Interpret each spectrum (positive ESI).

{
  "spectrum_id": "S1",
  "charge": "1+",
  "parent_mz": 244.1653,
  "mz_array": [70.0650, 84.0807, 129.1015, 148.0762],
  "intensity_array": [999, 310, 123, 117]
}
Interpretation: Ion formula probably C11H22N3O3+. Likely class: Carboxylic acids and derivatives. Estimated probability 0.85. RT = 1002 s Collision energy 50.
Fragment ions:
- m/z 148.0762 C9H10NO+
- m/z 129.1015 C6H13N2O+
- m/z 84.0807 C5H10N+
- m/z 70.0650 C4H8N+

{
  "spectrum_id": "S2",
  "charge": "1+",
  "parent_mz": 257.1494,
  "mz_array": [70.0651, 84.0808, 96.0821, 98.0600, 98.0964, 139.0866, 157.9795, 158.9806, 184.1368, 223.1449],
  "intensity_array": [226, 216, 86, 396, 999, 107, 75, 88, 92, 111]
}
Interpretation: C12H21N2O4+; most likely C12H20N2O4 as [M+H]+. No structure assigned. Estimated probability 0.73. The spectrum may be mixed. RT = 1004 s Collision energy 50.
Ranked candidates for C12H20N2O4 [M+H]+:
- CCC(C)C(NC(=O)CN1CCCC1=O)C(=O)O, p=0.10
- CC(C)CC(NC(=O)C1CCCN1C=O)C(=O)O (in silico), p=0.06
- CCC(C)C(NC(=O)C1CCCN1C=O)C(=O)O (in silico), p=0.05
- CC(C)CC(NC(=O)CN1CCCC1=O)C(=O)O, p=0.03
- none of these, p=0.76
Fragment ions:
- m/z 139.0866 C7H11N2O+
- m/z 98.0964 C6H12N+
- m/z 98.0600 C5H8NO+
- m/z 84.0808 C5H10N+
- m/z 70.0651 C4H8N+

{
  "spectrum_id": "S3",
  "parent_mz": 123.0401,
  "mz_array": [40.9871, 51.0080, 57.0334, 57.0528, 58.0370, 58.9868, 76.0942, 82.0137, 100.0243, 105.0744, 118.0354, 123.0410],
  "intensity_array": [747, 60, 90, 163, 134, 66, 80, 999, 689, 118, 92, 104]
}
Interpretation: Likely magnesium adduct ion: MgC4H7N2O+. Estimated probability 0.83. The spectrum may be mixed. RT = 1006 s Collision energy 50.

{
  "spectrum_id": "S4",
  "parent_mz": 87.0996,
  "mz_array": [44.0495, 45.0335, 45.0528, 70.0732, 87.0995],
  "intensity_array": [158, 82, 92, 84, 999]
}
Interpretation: The ion is C5H12N+. What was isolated is the M+1 isotope of that ion. RT = 1008 s Collision energy 50.

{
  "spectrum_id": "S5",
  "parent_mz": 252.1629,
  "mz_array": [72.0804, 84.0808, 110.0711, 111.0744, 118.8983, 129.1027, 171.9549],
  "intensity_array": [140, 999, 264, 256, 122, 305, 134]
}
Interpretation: By mass alone: 72.0804 C4H10N+. RT = 1003 s Collision energy 50.

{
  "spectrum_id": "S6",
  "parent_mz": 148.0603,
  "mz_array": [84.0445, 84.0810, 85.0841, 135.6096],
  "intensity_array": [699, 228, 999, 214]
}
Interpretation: The ion is C5H10NO4+. Some main peaks are unassigned, so the spectrum may be mixed. The spectrum may be mixed. RT = 1003 s Collision energy 50.

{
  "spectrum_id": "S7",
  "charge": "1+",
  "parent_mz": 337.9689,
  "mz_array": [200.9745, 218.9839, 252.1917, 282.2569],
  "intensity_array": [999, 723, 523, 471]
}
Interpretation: Likely inorganic or metal-containing ion. This scan alone may not settle the call. Estimated probability 0.78. RT = 1007 s Collision energy 50.

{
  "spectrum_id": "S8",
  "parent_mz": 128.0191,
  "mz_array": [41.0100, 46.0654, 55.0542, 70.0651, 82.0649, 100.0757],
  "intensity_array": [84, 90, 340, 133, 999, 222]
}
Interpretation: No annotation. RT = 1006 s Collision energy 50.

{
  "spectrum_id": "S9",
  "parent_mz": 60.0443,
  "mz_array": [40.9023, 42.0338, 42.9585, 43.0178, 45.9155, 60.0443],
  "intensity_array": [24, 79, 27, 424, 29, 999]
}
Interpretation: The ion is C2H6NO+. Estimated probability 1.00. RT = 1007 s Collision energy 50.
Fragment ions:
- m/z 60.0443 precursor
- m/z 43.0178 C2H3O+
- m/z 42.0338 C2H4N+

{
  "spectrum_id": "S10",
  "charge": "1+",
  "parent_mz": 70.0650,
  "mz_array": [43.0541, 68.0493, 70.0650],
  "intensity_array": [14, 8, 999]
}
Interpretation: The ion is C4H8N+. Estimated probability 0.99. RT = 1005 s Collision energy 50.
Fragment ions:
- m/z 70.0650 precursor
- m/z 43.0541 C3H7+

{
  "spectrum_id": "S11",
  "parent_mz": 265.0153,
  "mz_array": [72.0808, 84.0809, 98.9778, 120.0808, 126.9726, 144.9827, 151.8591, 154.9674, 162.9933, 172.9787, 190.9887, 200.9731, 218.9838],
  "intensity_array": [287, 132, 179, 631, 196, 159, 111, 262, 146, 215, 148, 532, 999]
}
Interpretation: Likely inorganic or metal-containing ion. Estimated probability 0.80. RT = 1006 s Collision energy 50.

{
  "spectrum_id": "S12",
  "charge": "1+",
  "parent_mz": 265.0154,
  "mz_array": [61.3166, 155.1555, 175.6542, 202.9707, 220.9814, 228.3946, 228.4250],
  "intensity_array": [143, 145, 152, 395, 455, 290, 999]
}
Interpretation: Likely inorganic or metal-containing ion. This scan alone may not settle the call. Estimated probability 0.78. RT = 1007 s Collision energy 50.

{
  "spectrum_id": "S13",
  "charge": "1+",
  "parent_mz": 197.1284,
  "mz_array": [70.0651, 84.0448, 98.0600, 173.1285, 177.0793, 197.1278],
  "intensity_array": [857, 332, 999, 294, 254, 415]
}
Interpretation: C10H17N2O2+; most likely C10H16N2O2 as [M+H]+. No structure assigned. Estimated probability 0.78. RT = 1003 s Collision energy 50.
Fragment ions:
- m/z 197.1278 precursor
- m/z 98.0600 C5H8NO+
- m/z 84.0448 C4H6NO+
- m/z 70.0651 C4H8N+

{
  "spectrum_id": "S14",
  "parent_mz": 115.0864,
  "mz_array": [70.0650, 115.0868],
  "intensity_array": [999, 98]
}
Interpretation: The ion is C5H11N2O+. Likely class: Carboxylic acids and derivatives. This scan alone may not settle the call. Estimated probability 0.98. RT = 1006 s Collision energy 50.
Ranked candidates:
- Ornithine, NCCCC(N)C(=O)O as [M+H-H2O]+, p=0.30
- prolinamide, NC(=O)C1CCCN1 as [M+H]+, p=0.08
- 3-aminopiperidin-2-one, NC1CCCNC1=O as [M+H]+, p=0.04
- none of these, p=0.58
Fragment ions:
- m/z 115.0868 precursor
- m/z 70.0650 C4H8N+

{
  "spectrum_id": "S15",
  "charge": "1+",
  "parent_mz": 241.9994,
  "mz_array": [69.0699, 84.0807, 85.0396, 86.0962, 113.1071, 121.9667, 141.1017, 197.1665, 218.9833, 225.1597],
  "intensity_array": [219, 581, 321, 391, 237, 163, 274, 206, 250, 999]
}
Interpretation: Unassigned. RT = 1006 s Collision energy 50.

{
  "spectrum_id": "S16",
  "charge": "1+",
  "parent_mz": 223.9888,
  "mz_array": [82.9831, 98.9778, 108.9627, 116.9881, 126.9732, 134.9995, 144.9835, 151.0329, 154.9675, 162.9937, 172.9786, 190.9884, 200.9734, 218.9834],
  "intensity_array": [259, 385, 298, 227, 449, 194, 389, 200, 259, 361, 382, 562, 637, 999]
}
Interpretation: Likely inorganic or metal-containing ion. Estimated probability 0.80. RT = 1006 s Collision energy 50.

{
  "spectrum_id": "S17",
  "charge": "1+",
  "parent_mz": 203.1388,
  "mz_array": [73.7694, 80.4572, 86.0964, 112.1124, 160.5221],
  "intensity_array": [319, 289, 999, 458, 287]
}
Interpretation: The ion is C9H19N2O3+. This scan alone may not settle the call. Estimated probability 0.97. RT = 1007 s Collision energy 50.
Fragment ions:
- m/z 112.1124 C7H14N+
- m/z 86.0964 C5H12N+

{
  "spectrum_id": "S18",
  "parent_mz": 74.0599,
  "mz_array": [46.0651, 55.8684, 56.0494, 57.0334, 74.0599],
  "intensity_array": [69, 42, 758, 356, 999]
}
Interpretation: C3H8NO+; most likely C3H7NO as [M+H]+. No structure assigned. Estimated probability 0.89. RT = 1004 s Collision energy 50.
Ranked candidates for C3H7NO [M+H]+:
- Aminoacetone, CC(=O)CN, p=0.39
- Propanamide, CCC(N)=O, p=0.09
- 2-aminoprop-2-en-1-ol, C=C(N)CO, p=0.03
- none of these, p=0.49
Fragment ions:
- m/z 74.0599 precursor
- m/z 57.0334 C3H5O+
- m/z 56.0494 C3H6N+
- m/z 46.0651 C2H8N+

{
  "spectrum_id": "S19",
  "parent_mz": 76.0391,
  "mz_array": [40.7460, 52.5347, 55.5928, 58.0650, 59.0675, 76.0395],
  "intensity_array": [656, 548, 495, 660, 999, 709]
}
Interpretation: Ion formula probably C2H6NO2+. Some main peaks are unassigned, so the spectrum may be mixed. RT = 1007 s Collision energy 50.

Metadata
Source: Escherichia coli
MS platform: Thermo Orbitrap Exploris 240
Material: culture supernatant
Strain: clinical isolate
Time: 2 h
Treatment: untreated growth control
Dataset: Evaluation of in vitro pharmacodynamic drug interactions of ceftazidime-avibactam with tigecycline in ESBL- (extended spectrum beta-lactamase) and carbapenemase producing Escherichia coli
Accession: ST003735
